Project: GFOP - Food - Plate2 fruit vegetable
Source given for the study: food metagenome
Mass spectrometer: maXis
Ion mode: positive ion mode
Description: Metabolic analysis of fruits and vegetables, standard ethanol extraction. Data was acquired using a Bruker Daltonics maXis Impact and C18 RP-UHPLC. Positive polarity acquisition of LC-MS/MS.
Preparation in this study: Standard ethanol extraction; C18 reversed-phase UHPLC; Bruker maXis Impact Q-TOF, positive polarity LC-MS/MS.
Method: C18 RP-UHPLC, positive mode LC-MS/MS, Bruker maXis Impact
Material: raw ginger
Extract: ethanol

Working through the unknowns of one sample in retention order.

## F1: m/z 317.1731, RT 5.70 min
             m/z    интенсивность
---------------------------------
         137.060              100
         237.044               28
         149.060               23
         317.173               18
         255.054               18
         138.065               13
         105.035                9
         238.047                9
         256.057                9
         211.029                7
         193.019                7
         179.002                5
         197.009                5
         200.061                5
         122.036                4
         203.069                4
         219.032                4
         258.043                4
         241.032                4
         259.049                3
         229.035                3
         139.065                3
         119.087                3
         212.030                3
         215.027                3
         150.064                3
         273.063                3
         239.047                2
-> Best ion formula, uncertain: C17H26NaO4+.
Peak formulas, by exact mass: 317.173 = C17H26NaO4+ (precursor); 203.069 = C10H12NaO3+; 149.060 = C9H9O2+
Chance of each structure for C17H26O4 [M+Na]+: Embelin, CCCCCCCCCCCC1=C(O)C(=O)C=C(O)C1=O, p=0.10; something else, p=0.90

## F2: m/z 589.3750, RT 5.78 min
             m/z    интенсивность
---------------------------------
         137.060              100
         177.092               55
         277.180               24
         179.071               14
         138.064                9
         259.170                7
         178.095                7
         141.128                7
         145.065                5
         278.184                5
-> Likely formula C17H26O4 ([2M+H]+, ion C34H53O8+). Class: Phenols. Another ion of the same compound would help confirm this.
Peak formulas, by exact mass: 277.180 = C17H25O3+; 259.170 = C17H23O2+; 179.071 = C10H11O3+; 177.092 = C11H13O2+; 145.065 = C10H9O+; 141.128 = C9H17O+

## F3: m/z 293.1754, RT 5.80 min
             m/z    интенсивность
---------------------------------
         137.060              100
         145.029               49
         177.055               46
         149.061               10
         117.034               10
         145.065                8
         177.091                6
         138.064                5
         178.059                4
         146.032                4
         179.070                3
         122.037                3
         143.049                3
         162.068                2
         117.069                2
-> Tentatively 5-hydroxy-1-(4-hydroxy-3-methoxyphenyl)dec-1-en-3-one, CCCCCC(O)CC(=O)C=Cc1ccc(O)c(OC)c1 (C17H24O4, [M+H]+). Class: Cinnamic acids and derivatives.
Peak formulas, by exact mass: 177.091 = C11H13O2+; 177.055 = C10H9O3+; 149.061 = C9H9O2+; 145.065 = C10H9O+; 145.029 = C9H5O2+; 117.034 = C8H5O+
Chance of each structure for C17H24O4 [M+H]+: 5-hydroxy-1-(4-hydroxy-3-methoxyphenyl)dec-1-en-3-one, CCCCCC(O)CC(=O)C=Cc1ccc(O)c(OC)c1, p=0.69; something else, p=0.31

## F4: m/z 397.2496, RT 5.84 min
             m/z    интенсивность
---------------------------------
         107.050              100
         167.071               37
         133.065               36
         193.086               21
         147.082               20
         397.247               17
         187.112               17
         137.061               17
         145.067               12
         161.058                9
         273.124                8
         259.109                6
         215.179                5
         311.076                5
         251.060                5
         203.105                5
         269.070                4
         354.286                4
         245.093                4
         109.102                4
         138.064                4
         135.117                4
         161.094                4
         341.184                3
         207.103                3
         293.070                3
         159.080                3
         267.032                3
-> Likely formula C24H32N2O3 ([M+H]+, ion C24H33N2O3+).
Peak formulas, by exact mass: 397.247 = C24H33N2O3+ (precursor); 273.124 = C15H17N2O3+; 259.109 = C14H15N2O3+; 245.093 = C13H13N2O3+; 215.179 = C16H23+; 193.086 = C11H13O3+; 187.112 = C13H15O+; 167.071 = C9H11O3+; 133.065 = C9H9O+; 107.050 = C7H7O+

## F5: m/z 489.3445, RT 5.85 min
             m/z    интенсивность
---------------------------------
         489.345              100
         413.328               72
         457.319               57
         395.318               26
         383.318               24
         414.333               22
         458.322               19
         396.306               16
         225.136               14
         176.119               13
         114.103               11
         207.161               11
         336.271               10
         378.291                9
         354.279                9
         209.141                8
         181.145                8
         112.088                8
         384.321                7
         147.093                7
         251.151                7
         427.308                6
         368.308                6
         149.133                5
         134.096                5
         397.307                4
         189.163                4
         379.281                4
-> Precursor loses CH4O to 457.319. Low-mass fragments fit 149.133 C11H17+, 134.096 C9H12N+. Formula candidates: C27H45N4O4+, score 0.11. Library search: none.

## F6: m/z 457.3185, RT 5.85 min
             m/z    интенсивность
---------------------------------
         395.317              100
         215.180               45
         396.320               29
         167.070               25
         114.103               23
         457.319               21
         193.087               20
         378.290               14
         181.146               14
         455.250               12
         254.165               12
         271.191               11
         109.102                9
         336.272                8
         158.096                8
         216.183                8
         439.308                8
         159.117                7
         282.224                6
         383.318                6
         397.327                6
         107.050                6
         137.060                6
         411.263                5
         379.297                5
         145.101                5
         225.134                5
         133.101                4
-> Formula candidates: C26H41N4O3+, score 0.62. Top candidate: [M+H]+ of C26H40N4O3. Under C26H41N4O3+: main product ions: 439.308 C26H39N4O2+, 395.317 C25H39N4+, 383.318 C24H39N4+, 379.297 C22H39N2O3+, 378.290 C25H36N3+, 271.191 C16H23N4+, 254.165 C16H20N3+, 215.180 C16H23+, 193.087 C11H13O3+, 181.146 C9H17N4+, 167.070 C9H11O3+, 159.117 C12H15+, 145.101 C11H13+, 133.101 C10H13+, 114.103 C5H12N3+, 109.102 C8H13+, 107.050 C7H7O+. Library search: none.

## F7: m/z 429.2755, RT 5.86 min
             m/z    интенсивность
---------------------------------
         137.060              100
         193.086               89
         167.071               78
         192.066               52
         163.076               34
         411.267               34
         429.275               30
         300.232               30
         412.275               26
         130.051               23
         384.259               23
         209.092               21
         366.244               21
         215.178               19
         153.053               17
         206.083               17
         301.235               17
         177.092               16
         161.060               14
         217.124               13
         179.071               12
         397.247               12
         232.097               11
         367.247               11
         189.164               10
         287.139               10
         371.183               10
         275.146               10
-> Best ion formula, uncertain: C25H37N2O4+.
Peak formulas, by exact mass: 429.275 = C25H37N2O4+ (precursor); 411.267 = C25H35N2O3+ (loss of H2O); 366.244 = C24H32NO2+ (loss of CH5NO2); 287.139 = C16H19N2O3+; 232.097 = C13H14NO3+; 209.092 = C10H13N2O3+; 206.083 = C11H12NO3+; 193.086 = C11H13O3+; 192.066 = C10H10NO3+; 189.164 = C14H21+; 179.071 = C10H11O3+; 177.092 = C11H13O2+; 167.071 = C9H11O3+; 163.076 = C10H11O2+; 161.060 = C10H9O2+; 130.051 = C5H8NO3+

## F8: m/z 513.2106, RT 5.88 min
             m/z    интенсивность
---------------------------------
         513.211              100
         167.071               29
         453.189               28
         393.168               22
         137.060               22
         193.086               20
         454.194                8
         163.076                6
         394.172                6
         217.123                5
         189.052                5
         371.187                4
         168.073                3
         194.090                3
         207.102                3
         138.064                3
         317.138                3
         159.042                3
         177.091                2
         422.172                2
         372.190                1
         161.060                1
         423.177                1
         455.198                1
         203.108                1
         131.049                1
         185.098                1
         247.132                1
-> Tentatively COc1cc(CCC(CC(CCc2cc(OC)c(O)c(OC)c2)OC(C)=O)OC(C)=O)ccc1O (C26H34O9, [M+Na]+).
Peak formulas, by exact mass: 513.211 = C26H34NaO9+ (precursor); 453.189 = C24H30NaO7+ (loss of C2H4O2); 423.177 = C23H28NaO6+ (loss of C3H6O3); 393.168 = C22H26NaO5+; 371.187 = C22H27O5+; 317.138 = C16H22NaO5+; 217.123 = C14H17O2+; 207.102 = C12H15O3+; 193.086 = C11H13O3+; 189.052 = C9H10NaO3+; 177.091 = C11H13O2+; 167.071 = C9H11O3+; 163.076 = C10H11O2+; 161.060 = C10H9O2+; 159.042 = C8H8NaO2+
Chance of each structure for C26H34O9 [M+Na]+: COc1cc(CCC(CC(CCc2cc(OC)c(O)c(OC)c2)OC(C)=O)OC(C)=O)ccc1O, p=0.65; something else, p=0.35
